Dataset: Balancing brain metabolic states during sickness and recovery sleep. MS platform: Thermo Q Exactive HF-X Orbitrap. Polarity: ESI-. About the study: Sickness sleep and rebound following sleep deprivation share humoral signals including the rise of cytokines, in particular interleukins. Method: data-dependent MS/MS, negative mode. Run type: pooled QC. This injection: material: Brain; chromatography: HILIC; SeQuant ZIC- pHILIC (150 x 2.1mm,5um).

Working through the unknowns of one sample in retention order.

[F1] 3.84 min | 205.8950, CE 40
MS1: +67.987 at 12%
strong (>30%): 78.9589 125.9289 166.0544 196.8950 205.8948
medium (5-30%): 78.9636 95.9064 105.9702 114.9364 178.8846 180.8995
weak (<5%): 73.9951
Reads as inorganic or metal-containing ion.

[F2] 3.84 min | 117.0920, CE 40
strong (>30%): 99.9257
Ion formula probably C6H13O2-. The spectrum may be mixed.

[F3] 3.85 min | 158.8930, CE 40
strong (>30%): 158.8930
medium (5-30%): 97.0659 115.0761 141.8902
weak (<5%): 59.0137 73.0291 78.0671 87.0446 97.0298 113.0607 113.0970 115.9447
Formula: undetermined. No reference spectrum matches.

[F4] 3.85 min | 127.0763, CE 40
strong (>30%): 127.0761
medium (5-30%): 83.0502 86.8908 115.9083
C7H11O2-; most likely C7H12O2 as [M-H]-. No structure assigned.

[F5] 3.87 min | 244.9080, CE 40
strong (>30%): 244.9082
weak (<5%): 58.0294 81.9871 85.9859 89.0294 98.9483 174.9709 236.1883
Ion formula probably C8Cl3N2O-.

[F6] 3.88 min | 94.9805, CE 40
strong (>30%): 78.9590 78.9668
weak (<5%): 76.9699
Reads as inorganic or metal-containing ion.

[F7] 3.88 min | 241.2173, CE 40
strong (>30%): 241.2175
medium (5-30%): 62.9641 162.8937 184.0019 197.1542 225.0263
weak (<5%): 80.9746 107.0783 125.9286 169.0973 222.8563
C15H29O2-; most likely C15H30O2 as [M-H]-. No structure assigned. The spectrum may be mixed.

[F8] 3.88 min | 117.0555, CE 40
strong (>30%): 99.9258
Ion formula probably C5H9O3-. Another ion of the same compound would help confirm this. The spectrum may be mixed.

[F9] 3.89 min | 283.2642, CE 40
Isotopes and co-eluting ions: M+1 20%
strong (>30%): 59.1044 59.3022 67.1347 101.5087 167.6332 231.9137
Composition C18H35O2-; not identified further. This scan alone may not settle the call. Some main peaks are unassigned, so the spectrum may be mixed.

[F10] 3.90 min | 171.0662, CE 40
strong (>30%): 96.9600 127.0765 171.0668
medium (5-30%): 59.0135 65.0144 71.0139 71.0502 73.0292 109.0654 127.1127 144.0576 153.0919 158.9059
Composition C8H11O4-; not identified further. The spectrum may be mixed.

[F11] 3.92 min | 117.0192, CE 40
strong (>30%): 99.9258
Composition C4H5O4-; not identified further. The spectrum may be mixed.

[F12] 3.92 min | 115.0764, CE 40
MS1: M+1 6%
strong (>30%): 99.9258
Composition C6H11O2-; not identified further. Possibly formed in the source. Some main peaks are unassigned, so the spectrum may be mixed.

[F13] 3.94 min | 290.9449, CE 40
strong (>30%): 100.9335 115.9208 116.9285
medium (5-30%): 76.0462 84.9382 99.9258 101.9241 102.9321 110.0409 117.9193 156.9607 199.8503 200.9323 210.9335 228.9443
Reads as inorganic or metal-containing ion.

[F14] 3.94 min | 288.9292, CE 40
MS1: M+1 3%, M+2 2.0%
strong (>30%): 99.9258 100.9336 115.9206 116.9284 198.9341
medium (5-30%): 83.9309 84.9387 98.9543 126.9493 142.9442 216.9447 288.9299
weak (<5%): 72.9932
Reads as inorganic or metal-containing ion.

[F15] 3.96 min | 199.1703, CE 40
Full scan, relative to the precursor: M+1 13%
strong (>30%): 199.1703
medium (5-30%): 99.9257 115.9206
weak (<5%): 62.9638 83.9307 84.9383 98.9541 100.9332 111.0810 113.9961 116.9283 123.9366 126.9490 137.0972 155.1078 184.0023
Composition C12H23O2-; not identified further.

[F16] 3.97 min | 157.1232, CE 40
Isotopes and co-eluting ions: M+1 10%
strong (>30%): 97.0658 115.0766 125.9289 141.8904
C9H17O2-; most likely C9H18O2 as [M-H]-. No structure assigned. Some main peaks are unassigned, so the spectrum may be mixed.
